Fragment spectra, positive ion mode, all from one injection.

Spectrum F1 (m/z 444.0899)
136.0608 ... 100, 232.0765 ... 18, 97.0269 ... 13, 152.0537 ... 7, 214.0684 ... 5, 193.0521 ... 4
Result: Ranked ion formulas (unconfirmed): C17H22N3O7S2+ (score 0.12, explains 92%). It comes off at 7.3 min.

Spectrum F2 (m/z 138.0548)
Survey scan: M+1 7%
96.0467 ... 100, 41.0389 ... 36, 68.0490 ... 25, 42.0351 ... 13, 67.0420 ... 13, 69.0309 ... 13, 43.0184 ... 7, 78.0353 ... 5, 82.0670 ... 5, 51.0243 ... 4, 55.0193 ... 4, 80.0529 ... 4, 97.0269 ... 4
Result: Composition C7H8NO2+; not identified further. May be an in-source fragment. Much of the strong signal is not assigned to this ion. It comes off at 7.3 min.

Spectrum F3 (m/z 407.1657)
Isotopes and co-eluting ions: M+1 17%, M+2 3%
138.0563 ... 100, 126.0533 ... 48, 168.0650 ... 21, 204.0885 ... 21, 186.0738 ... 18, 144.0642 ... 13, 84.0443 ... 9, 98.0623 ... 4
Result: Composition C16H27N2O10+; not identified further. It comes off at 7.3 min.

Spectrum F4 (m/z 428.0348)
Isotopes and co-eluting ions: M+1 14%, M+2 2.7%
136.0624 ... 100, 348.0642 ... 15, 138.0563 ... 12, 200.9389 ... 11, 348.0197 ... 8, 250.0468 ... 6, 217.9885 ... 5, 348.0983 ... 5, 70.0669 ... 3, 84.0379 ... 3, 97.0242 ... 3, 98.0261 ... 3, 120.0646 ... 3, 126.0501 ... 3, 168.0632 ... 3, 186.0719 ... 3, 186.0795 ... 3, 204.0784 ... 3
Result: [M+H]+ of C10H15N5O10P2; probably Adenosine 5'-diphosphate, Nc1ncnc2c1ncn2C1OC(COP(=O)(O)OP(=O)(O)O)C(O)C1O or a near isomer. Likely class: Purine nucleotides. It comes off at 7.3 min.
Chance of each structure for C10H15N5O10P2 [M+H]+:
- Adenosine 5'-diphosphate, Nc1ncnc2c1ncn2C1OC(COP(=O)(O)OP(=O)(O)O)C(O)C1O 0.26
- adenosine-2'-5'-diphosphate, Nc1ncnc2c1ncn2C1OC(COP(=O)(O)O)C(O)C1OP(=O)(O)O 0.19
- Adenosine 3',5'-diphosphate, Nc1ncnc2c1ncn2C1OC(COP(=O)(O)O)C(OP(=O)(O)O)C1O 0.13
- Nc1ncnc2c1ncn2C1OC(CO)C(O)C1OP(=O)(O)OP(=O)(O)O 0.07
- Nc1ncnc2c1ncn2C1OC(CO)C(OP(=O)(O)OP(=O)(O)O)C1O 0.05
- something else 0.30

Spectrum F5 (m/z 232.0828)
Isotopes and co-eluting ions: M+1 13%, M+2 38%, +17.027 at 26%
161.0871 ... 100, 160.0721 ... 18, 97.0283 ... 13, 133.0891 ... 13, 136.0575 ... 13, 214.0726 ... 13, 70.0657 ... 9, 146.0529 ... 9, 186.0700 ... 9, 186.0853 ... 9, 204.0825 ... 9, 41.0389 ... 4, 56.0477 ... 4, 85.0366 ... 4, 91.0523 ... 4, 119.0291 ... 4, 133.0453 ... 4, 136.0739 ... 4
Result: Ion formula probably C10H10N5O2+. Another ion of the same compound would help confirm this. Much of the strong signal is not assigned to this ion. It comes off at 7.3 min.

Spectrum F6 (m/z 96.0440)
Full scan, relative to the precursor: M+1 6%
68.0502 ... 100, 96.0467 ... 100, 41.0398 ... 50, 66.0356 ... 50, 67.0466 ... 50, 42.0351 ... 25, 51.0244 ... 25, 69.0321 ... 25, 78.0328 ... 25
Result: Precursor loses H2O to 78.0328, HCN to 69.0321, CO to 68.0502. Fragments with one fitting formula: 68.0502 C4H6N+, 42.0351 C2H4N+, 41.0398 C3H5+. It comes off at 7.3 min.

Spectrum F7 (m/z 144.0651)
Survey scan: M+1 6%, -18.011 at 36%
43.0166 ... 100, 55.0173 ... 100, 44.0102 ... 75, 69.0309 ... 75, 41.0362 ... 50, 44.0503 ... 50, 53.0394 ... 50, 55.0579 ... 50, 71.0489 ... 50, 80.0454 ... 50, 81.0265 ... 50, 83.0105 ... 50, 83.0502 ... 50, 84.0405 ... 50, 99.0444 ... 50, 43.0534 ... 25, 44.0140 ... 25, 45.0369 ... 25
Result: Precursor loses CH3NO to 99.0444. Fragments with one fitting formula: 83.0502 C5H7O+, 55.0173 C3H3O+, 53.0394 C4H5+, 44.0503 C2H6N+, 43.0534 C3H7+, 43.0166 C2H3O+. It comes off at 7.3 min.

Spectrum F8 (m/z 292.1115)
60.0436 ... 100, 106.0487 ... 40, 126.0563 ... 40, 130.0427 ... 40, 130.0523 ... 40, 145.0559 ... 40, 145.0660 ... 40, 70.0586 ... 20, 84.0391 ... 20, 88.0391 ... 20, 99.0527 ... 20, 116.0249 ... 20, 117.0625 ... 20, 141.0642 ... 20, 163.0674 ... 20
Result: Precursor loses C5H7NO3 to 163.0674. Fragments with one fitting formula: 106.0487 C3H8NO3+, 88.0391 C3H6NO2+, 60.0436 C2H6NO+. It comes off at 7.4 min.

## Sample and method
Species: Homo sapiens
MS platform: ABI Sciex 6600 TripleTOF
Strain: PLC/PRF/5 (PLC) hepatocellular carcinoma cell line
Material: Cultured cells
Genotype: wild type
Run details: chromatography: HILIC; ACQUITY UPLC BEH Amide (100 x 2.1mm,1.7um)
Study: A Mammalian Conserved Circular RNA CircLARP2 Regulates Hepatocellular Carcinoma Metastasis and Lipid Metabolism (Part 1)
